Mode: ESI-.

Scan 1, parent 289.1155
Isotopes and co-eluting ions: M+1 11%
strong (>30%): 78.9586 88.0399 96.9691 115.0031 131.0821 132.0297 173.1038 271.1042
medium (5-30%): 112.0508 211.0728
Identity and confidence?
Likely Argininosuccinic acid, N=C(NCCCC(N)C(=O)O)NC(CC(=O)O)C(=O)O (C10H18N4O6, [M-H]-). Likely class: Carboxylic acids and derivatives. Confidence 0.74. Elutes at 6.5 min. Collision energy 35.
Peak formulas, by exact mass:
- 271.1042 = C10H15N4O5- (loss of H2O)
- 211.0728 = C9H11N2O4- (loss of CH6N2O2)
- 173.1038 = C6H13N4O2- (piece *NC(=N)NCCCC(N)C(=O)O)
- 132.0297 = C4H6NO4- (piece *NC(CC(=O)O)C(=O)O)
- 131.0821 = C5H11N2O2- (piece *NCCCC(N)C(=O)O)
- 115.0031 = C4H3O4- (piece *C(CC(=O)O)C(=O)O)
- 112.0508 = C4H6N3O-
- 88.0399 = C3H6NO2-
Chance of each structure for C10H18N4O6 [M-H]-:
- Argininosuccinic acid, N=C(NCCCC(N)C(=O)O)NC(CC(=O)O)C(=O)O: 0.79
- NC(N)=NCCCC(NC(CC(=O)O)C(=O)O)C(=O)O: 0.03
- other: 0.18

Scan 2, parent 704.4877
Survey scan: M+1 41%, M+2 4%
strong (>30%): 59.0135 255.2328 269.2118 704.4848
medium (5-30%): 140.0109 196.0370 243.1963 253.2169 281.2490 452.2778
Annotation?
A weak lead: PE 32:1;O, C37H72NO9P, [M-H]-. Confidence 0.61. Elutes at 1.4 min. Collision energy 35.
Peak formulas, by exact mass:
- 704.4848 = C37H71NO9P- (precursor)
- 452.2778 = C21H43NO7P-
- 269.2118 = C16H29O3-
- 255.2328 = C16H31O2-
- 253.2169 = C16H29O2-
- 243.1963 = C14H27O3-
- 196.0370 = C5H11NO5P-
- 140.0109 = C2H7NO4P-
- 59.0135 = C2H3O2-

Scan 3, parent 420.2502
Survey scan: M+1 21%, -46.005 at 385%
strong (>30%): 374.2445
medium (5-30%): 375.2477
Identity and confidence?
Best ion formula, uncertain: C22H34N3O5-. Likely class: Benzene and substituted derivatives. Confidence 0.82. Elutes at 1.1 min. Collision energy 35.
Peak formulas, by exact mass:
- 374.2445 = C21H32N3O3- (loss of CH2O2)

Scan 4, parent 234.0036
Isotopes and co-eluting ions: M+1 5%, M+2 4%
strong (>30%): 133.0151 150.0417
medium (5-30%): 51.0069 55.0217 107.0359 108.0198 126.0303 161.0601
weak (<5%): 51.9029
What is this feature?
No annotation. Elutes at 3.7 min. Collision energy 35.

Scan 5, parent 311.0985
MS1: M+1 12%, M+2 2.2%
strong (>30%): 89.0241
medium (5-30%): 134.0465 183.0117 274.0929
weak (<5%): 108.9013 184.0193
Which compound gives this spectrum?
Tentative formulas, best first: C11H19O10- 0.88. If right, neutral C11H20O10, [M-H]-. Elutes at 2.6 min. Collision energy 35.

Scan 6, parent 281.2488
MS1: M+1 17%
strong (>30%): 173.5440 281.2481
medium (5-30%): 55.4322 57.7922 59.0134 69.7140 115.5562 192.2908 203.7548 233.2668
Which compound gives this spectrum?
Best ion formula, uncertain: C18H33O2-. A better scan would help confirm this. Much of the strong signal is not assigned to this ion. Elutes at 6.7 min. Collision energy 35.

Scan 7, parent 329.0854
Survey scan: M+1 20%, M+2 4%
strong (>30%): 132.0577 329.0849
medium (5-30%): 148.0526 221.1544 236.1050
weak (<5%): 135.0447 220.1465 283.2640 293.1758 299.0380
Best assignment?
Likely 4,4'-Sulfonylbis[2-(prop-2-en-1-yl)phenol], C=CCc1cc(S(=O)(=O)c2ccc(O)c(CC=C)c2)ccc1O (C18H18O4S, [M-H]-). Likely class: Benzene and substituted derivatives. Confidence 0.76. Elutes at 1.1 min. Collision energy 35.
Peak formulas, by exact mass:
- 329.0849 = C18H17O4S- (precursor)
- 299.0380 = C16H11O4S- (loss of C2H6)
- 148.0526 = C9H8O2-•
- 135.0447 = C8H7O2-
- 132.0577 = C9H8O-•
Chance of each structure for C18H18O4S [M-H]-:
- 4,4'-Sulfonylbis[2-(prop-2-en-1-yl)phenol], C=CCc1cc(S(=O)(=O)c2ccc(O)c(CC=C)c2)ccc1O: 0.76
- CC=Cc1cc(O)ccc1S(=O)(=O)c1ccc(O)cc1C=CC: 0.05
- CC=Cc1cccc(S(=O)(=O)c2cccc(C=CC)c2O)c1O: 0.03
- other: 0.16

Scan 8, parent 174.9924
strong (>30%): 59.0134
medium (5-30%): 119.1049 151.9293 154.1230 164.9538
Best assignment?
Not annotated. Elutes at 9.6 min. Collision energy 35.

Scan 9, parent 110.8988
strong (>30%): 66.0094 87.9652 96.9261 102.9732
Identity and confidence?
Likely inorganic or metal-containing ion. Confidence 0.65. The spectrum may be mixed. Elutes at 8.4 min. Collision energy 35.

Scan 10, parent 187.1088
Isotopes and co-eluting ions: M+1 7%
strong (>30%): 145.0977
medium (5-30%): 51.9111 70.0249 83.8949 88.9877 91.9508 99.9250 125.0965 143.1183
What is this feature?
Tentatively N-alpha-acetyllysine, CC(=O)NC(CCCCN)C(=O)O (C8H16N2O3, [M-H]-). Elutes at 6.4 min. Collision energy 35.

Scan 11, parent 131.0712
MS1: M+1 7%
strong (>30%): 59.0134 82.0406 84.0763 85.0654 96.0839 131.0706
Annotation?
Best ion formula, uncertain: C6H11O3-. Confidence 0.89. Elutes at 1.4 min. Collision energy 35.
Peak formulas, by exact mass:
- 131.0706 = C6H11O3- (precursor)
- 85.0654 = C5H9O- (loss of CH2O2)
- 59.0134 = C2H3O2- (loss of C4H8O)

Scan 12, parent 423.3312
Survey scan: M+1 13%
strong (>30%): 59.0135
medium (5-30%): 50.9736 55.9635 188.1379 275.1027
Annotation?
Best ion formula, uncertain: C25H44NO4-. What was isolated is the M+1 isotope of that ion. Confidence 0.83. Elutes at 3.1 min. Collision energy 35.

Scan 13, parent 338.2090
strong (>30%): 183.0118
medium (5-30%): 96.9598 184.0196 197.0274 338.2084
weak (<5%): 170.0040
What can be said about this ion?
Composition C16H33O5S-; not identified further. What was isolated is the M+1 isotope of that ion. Elutes at 0.9 min. Collision energy 35.

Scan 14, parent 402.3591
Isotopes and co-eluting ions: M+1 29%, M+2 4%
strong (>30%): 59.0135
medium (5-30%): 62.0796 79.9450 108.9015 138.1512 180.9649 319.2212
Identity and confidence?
Tentative formulas, best first: C23H48NO4- 0.35. Elutes at 3.0 min. Collision energy 35.

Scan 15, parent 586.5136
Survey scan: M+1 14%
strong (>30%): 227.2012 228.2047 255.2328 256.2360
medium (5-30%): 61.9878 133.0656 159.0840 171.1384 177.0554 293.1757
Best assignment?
Unassigned. Elutes at 1.1 min. Collision energy 35.

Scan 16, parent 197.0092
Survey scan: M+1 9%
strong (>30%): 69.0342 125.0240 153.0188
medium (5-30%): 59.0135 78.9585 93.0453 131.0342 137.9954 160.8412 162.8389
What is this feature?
C8H5O6-; most likely C8H6O6 as [M-H]-. No structure assigned. Confidence 0.94. Elutes at 2.9 min. Collision energy 35.
Peak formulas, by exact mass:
- 153.0188 = C7H5O4- (loss of CO2)
- 125.0240 = C6H5O3- (loss of C2O3)

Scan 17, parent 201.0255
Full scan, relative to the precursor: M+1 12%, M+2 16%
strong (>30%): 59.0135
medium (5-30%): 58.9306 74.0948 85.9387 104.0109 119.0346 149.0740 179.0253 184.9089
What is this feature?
Not annotated. Elutes at 12.7 min. Collision energy 35.

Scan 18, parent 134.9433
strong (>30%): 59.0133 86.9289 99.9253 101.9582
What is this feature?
Likely inorganic or metal-containing ion. Confidence 0.65. The spectrum may be mixed. Elutes at 10.2 min. Collision energy 35.

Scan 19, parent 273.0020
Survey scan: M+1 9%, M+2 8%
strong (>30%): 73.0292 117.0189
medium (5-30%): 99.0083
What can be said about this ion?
Tentative formulas, best first: C6H10O10P- 0.83. If right, neutral C6H11O10P, [M-H]-. Assuming C6H10O10P-: peaks explained: 117.0189 C4H5O4-, 99.0083 C4H3O3-, 73.0292 C3H5O2-. Elutes at 3.3 min. Collision energy 35.

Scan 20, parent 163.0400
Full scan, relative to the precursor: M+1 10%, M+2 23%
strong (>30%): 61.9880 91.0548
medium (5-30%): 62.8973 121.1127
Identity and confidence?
Best ion formula, uncertain: C9H7O3-. Much of the strong signal is not assigned to this ion. Elutes at 3.1 min. Collision energy 35.

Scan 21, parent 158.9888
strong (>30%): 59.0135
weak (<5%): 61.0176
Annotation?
Tentative formulas, best first: C3H8ClO3S- 0.11. Elutes at 13.7 min. Collision energy 35.

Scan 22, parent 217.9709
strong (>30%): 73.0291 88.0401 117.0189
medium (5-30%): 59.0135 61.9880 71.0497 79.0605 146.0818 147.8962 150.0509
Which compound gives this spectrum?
Unknown. The spectrum may be mixed. Elutes at 3.4 min. Collision energy 35.

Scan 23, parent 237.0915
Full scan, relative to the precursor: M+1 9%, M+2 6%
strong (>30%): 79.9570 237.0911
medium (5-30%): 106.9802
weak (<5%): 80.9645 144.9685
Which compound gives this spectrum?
[M-H]- of C8H18N2O4S; probably 4-(2-Hydroxyethyl)-1-piperazineethanesulfonic acid, O=S(=O)(O)CCN1CCN(CCO)CC1 or a near isomer. Likely class: Diazinanes. Confidence 0.83. Elutes at 3.0 min. Collision energy 35.
Peak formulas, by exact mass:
- 237.0911 = C8H17N2O4S- (precursor)
- 106.9802 = C2H3O3S-
Chance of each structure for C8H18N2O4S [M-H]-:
- 4-(2-Hydroxyethyl)-1-piperazineethanesulfonic acid, O=S(=O)(O)CCN1CCN(CCO)CC1: 0.47
- other: 0.53

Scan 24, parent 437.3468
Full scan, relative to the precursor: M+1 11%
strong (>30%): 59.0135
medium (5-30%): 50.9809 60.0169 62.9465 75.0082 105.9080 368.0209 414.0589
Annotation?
Best ion formula, uncertain: C26H46NO4-. What was isolated is the M+1 isotope of that ion. Confidence 0.85. Elutes at 3.0 min. Collision energy 35.

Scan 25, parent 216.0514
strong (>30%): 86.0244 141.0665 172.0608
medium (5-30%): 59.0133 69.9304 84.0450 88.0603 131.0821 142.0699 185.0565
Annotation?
Best ion formula, uncertain: C8H10NO6-. Confidence 0.74. The spectrum may be mixed. Elutes at 3.1 min. Collision energy 35.
Peak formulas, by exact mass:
- 172.0608 = C7H10NO4- (loss of CO2)
- 86.0244 = C3H4NO2-
- 84.0450 = C4H6NO-
- 59.0133 = C2H3O2-
Chance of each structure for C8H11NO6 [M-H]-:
- 3-(acetamidomethylidene)-2-(hydroxymethyl)succinic acid, CC(=O)NC=C(C(=O)O)C(CO)C(=O)O: 0.17
- NC(C(=O)O)C1C(CC(=O)O)C1C(=O)O: 0.07
- 2-(2-oxopropanoylamino)pentanedioic acid, CC(=O)C(=O)NC(CCC(=O)O)C(=O)O: 0.07
- other: 0.69

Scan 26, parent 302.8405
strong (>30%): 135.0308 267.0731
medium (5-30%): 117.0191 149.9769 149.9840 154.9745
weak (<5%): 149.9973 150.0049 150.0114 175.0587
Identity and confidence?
No confident match or formula. The spectrum may be mixed. Elutes at 3.5 min. Collision energy 35.

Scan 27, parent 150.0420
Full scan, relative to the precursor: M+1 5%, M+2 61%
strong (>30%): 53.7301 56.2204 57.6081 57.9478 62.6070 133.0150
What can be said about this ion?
Composition C5H4N5O-; not identified further. A better scan would help confirm this. Elutes at 4.2 min. Collision energy 35.

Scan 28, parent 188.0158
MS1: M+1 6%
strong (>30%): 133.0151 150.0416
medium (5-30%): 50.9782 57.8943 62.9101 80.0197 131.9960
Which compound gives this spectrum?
Likely guanine, Nc1nc(O)c2[nH]cnc2n1 (C5H5N5O, [M+Cl]-). What was isolated is the M+2 isotope of that ion. Confidence 0.80. Elutes at 3.7 min. Collision energy 35.

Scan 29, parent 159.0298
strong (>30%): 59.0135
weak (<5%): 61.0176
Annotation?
Composition C6H7O5-; not identified further. A better scan would help confirm this. Confidence 0.98. The spectrum may be mixed. Elutes at 3.1 min. Collision energy 35.
Peak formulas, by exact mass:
- 59.0135 = C2H3O2-

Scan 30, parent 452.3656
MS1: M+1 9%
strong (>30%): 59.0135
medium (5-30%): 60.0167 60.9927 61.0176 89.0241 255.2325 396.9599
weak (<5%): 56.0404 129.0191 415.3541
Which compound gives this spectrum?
Best ion formula, uncertain: C27H48NO4-. What was isolated is the M+2 isotope of that ion. Confidence 0.75. Elutes at 3.0 min. Collision energy 35.

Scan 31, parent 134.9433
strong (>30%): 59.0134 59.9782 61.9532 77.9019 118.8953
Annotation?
Likely inorganic or metal-containing ion. Confidence 0.65. The spectrum may be mixed. Elutes at 11.7 min. Collision energy 35.

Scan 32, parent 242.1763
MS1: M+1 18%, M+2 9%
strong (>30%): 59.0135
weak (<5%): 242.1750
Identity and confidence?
C13H24NO3-; most likely C13H25NO3 as [M-H]-. No structure assigned. A better scan would help confirm this. Confidence 0.76. Elutes at 1.4 min. Collision energy 35.
Peak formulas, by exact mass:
- 242.1750 = C13H24NO3- (precursor)
- 59.0135 = C2H3O2-

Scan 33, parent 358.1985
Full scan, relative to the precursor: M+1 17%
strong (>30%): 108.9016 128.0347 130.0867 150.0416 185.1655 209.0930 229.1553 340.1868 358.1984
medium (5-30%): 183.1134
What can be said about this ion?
Composition C16H28N3O6-; not identified further. A better scan would help confirm this. Elutes at 3.8 min. Collision energy 35.

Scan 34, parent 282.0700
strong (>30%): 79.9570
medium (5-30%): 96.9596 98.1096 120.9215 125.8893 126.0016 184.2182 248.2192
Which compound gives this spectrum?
Not annotated. Elutes at 0.8 min. Collision energy 35.

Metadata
Sample origin: Vibrio cholerae
Acquired on: Thermo Fusion Orbitrap
Run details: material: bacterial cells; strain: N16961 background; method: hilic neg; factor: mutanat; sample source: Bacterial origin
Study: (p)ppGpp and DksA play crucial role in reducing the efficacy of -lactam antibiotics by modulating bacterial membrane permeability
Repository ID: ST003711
